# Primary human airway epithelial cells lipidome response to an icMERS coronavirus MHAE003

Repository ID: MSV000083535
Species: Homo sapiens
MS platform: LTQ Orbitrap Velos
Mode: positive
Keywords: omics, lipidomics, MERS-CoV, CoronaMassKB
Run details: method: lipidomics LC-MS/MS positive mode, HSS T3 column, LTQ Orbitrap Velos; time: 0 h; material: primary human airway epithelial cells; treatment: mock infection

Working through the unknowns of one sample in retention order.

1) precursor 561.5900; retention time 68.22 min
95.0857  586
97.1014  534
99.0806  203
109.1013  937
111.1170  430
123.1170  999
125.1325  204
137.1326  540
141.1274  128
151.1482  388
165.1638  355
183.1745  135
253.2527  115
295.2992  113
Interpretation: By mass alone: 165.1638 C12H21+, 151.1482 C11H19+, 137.1326 C10H17+, 125.1325 C9H17+, 123.1170 C9H15+, 111.1170 C8H15+, 109.1013 C8H13+, 97.1014 C7H13+, 95.0857 C7H11+.

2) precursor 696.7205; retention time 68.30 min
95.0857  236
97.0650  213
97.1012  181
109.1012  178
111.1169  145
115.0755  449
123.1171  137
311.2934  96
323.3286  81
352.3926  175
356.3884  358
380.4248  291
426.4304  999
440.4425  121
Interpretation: Tentative formulas, best first: C45H94NO3+ 0.53. If C45H94NO3+: fragment formulas: 426.4304 C27H56NO2+, 380.4248 C26H54N+, 356.3884 C23H50NO+, 352.3926 C24H50N+, 311.2934 C20H39O2+, 123.1171 C9H15+, 115.0755 C6H11O2+, 111.1169 C8H15+, 109.1012 C8H13+, 97.1012 C7H13+, 97.0650 C6H9O+, 95.0857 C7H11+.

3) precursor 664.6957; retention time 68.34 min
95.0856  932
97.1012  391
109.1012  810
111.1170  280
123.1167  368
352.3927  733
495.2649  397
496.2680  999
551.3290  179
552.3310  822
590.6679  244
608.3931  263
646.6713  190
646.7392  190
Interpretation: Ion formula probably C44H90NO2+. A better scan would help confirm this. (p = 0.72).
Fragment ions: 95.0856 C7H11+; 97.1012 C7H13+; 109.1012 C8H13+; 111.1170 C8H15+; 123.1167 C9H15+; 352.3927 C24H50N+

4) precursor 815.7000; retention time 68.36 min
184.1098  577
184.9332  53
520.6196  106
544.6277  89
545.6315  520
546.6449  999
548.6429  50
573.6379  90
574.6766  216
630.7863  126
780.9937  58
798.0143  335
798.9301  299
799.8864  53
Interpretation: Ion formula probably C47H96N2O6P+.

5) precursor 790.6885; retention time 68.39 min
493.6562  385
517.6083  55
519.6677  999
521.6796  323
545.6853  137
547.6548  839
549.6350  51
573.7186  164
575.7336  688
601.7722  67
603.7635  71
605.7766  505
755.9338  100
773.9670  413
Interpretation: The ion is C49H92NO6+. A better scan would help confirm this.

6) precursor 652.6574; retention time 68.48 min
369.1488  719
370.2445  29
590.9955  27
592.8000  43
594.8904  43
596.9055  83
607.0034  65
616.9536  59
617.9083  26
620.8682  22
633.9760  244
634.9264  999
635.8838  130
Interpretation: Reads as inorganic or metal-containing ion. (p = 0.65)

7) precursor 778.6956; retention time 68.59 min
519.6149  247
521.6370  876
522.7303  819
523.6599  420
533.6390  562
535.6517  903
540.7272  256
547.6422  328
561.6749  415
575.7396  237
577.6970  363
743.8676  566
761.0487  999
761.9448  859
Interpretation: The ion is C48H92NO6+. A better scan would help confirm this. Some main peaks are unassigned, so the spectrum may be mixed.

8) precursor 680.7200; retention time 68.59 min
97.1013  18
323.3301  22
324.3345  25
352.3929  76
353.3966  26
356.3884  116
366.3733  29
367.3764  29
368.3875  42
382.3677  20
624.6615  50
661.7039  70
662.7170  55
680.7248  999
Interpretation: Losses from the precursor: C4H8 to 624.6615. By mass alone: 97.1013 C7H13+.

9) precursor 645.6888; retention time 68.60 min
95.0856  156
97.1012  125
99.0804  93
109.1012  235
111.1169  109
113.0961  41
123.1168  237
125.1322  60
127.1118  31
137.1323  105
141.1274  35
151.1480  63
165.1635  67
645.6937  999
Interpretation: Ion formula probably C45H89O+. (p = 0.56).
Fragment ions: 95.0856 C7H11+; 97.1012 C7H13+; 99.0804 C6H11O+; 109.1012 C8H13+; 111.1169 C8H15+; 113.0961 C7H13O+; 123.1168 C9H15+; 125.1322 C9H17+; 127.1118 C8H15O+; 137.1323 C10H17+; 141.1274 C9H17O+; 151.1480 C11H19+; 165.1635 C12H21+; 645.6937 precursor

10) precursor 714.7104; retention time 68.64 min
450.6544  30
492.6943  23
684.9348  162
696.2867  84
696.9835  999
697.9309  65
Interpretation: The ion is C48H92NO2+. A better scan would help confirm this. Some main peaks are unassigned, so the spectrum may be mixed.

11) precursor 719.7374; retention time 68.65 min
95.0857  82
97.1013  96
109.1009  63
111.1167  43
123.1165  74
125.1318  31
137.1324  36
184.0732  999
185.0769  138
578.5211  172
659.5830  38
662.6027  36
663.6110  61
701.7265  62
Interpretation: By mass alone: 123.1165 C9H15+, 109.1009 C8H13+, 97.1013 C7H13+, 95.0857 C7H11+.

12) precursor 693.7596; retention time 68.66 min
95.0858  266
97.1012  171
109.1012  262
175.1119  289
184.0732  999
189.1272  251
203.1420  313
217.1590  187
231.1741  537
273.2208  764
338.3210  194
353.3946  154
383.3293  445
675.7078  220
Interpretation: By mass alone: 109.1012 C8H13+, 97.1012 C7H13+, 95.0858 C7H11+.

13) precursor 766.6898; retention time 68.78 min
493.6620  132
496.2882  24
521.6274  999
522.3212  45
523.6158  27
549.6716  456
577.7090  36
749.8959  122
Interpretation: The ion is C47H92NO6+. A better scan would help confirm this.

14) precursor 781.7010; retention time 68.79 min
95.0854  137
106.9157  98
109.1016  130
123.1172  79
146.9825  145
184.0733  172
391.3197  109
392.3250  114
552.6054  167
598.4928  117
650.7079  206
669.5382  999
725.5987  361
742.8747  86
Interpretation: By mass alone: 123.1172 C9H15+, 109.1016 C8H13+, 95.0854 C7H11+.

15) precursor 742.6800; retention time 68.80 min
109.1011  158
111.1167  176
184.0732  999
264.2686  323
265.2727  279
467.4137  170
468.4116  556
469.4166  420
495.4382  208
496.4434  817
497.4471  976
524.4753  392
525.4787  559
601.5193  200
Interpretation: By mass alone: 111.1167 C8H15+, 109.1011 C8H13+.

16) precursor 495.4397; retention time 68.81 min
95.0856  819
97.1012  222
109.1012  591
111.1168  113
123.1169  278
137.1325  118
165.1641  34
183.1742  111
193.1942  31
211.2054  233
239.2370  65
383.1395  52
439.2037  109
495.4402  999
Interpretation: Ion formula probably C31H59O4+.
Fragment ions: 95.0856 C7H11+; 97.1012 C7H13+; 109.1012 C8H13+; 111.1168 C8H15+; 123.1169 C9H15+; 137.1325 C10H17+; 165.1641 C12H21+; 183.1742 C12H23O+; 211.2054 C14H27O+; 239.2370 C16H31O+; 495.4402 precursor

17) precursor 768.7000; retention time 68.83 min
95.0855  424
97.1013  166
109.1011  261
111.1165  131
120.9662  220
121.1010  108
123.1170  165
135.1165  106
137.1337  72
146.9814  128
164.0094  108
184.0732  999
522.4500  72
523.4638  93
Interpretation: By mass alone: 135.1165 C10H15+, 123.1170 C9H15+, 121.1010 C9H13+, 111.1165 C8H15+, 109.1011 C8H13+, 97.1013 C7H13+, 95.0855 C7H11+.

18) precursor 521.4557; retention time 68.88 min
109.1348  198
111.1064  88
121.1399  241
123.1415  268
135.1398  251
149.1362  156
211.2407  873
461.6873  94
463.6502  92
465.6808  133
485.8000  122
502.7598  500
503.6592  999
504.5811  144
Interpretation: The ion is C33H61O4+. A better scan would help confirm this.

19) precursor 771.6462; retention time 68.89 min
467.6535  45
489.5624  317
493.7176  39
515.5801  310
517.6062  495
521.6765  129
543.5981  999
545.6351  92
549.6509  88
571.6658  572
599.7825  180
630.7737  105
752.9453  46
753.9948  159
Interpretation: The ion is C47H88NaO6+. A better scan would help confirm this.

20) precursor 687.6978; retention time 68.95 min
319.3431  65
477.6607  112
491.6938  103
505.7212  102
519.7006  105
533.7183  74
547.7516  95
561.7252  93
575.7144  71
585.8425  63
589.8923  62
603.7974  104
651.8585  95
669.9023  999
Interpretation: Reads as inorganic or metal-containing ion. (p = 0.65)

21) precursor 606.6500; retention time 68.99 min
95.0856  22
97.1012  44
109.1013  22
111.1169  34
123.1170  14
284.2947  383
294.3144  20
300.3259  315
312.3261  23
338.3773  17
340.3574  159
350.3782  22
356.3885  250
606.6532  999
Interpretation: By mass alone: 111.1169 C8H15+, 109.1013 C8H13+, 97.1012 C7H13+, 95.0856 C7H11+. Tentative formulas, best first: C41H84NO+ 0.14.

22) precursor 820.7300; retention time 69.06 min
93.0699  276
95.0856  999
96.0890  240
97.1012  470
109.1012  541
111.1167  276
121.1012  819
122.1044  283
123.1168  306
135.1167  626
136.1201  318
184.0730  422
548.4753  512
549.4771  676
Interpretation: By mass alone: 135.1167 C10H15+, 123.1168 C9H15+, 121.1012 C9H13+, 111.1167 C8H15+, 109.1012 C8H13+, 97.1012 C7H13+, 95.0856 C7H11+, 93.0699 C7H9+.

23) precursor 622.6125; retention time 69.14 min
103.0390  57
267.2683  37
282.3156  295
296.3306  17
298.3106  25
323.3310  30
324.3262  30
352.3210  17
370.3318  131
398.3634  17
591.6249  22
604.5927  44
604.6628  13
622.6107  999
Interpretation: Ion formula probably C40H80NO3+. A better scan would help confirm this. (p = 0.68).
Fragment ions: 103.0390 C4H7O3+; 267.2683 C18H35O+; 282.3156 C19H40N+; 296.3306 C20H42N+; 298.3106 C19H40NO+; 323.3310 C22H43O+; 324.3262 C21H42NO+; 352.3210 C22H42NO2+; 370.3318 C22H44NO3+; 398.3634 C24H48NO3+; 622.6107 precursor

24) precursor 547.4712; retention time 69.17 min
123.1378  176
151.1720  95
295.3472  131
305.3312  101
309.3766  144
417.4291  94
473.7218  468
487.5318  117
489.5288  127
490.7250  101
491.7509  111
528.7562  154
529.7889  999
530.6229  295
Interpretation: The ion is C35H63O4+. A better scan would help confirm this.

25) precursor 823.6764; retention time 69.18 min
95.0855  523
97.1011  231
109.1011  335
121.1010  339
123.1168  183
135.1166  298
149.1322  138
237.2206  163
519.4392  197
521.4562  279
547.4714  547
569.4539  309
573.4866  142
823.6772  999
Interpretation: Ion formula probably C51H92NaO6+.
Fragment ions: 95.0855 C7H11+; 97.1011 C7H13+; 109.1011 C8H13+; 121.1010 C9H13+; 123.1168 C9H15+; 135.1166 C10H15+; 149.1322 C11H17+; 237.2206 C16H29O+; 823.6772 precursor

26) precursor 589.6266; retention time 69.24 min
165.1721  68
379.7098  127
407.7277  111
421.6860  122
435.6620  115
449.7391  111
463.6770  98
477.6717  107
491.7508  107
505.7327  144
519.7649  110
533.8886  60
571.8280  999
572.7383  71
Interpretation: Reads as inorganic or metal-containing ion. (p = 0.65)

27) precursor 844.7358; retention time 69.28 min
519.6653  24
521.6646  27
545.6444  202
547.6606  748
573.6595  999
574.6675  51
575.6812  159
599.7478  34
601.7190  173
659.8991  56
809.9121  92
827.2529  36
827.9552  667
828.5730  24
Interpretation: The ion is C53H98NO6+. A better scan would help confirm this.

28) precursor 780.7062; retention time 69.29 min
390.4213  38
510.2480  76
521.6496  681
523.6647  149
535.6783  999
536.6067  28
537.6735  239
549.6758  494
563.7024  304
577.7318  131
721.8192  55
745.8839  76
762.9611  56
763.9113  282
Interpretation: The ion is C48H94NO6+. A better scan would help confirm this.

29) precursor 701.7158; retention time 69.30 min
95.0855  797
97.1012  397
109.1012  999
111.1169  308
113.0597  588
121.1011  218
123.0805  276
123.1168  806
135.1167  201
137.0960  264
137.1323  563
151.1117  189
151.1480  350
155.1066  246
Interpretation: Tentative formulas, best first: C48H93O2+ 0.74. If C48H93O2+: main product ions: 155.1066 C9H15O2+, 151.1480 C11H19+, 151.1117 C10H15O+, 137.1323 C10H17+, 137.0960 C9H13O+, 135.1167 C10H15+, 123.1168 C9H15+, 123.0805 C8H11O+, 121.1011 C9H13+, 113.0597 C6H9O2+, 111.1169 C8H15+, 109.1012 C8H13+, 97.1012 C7H13+, 95.0855 C7H11+.
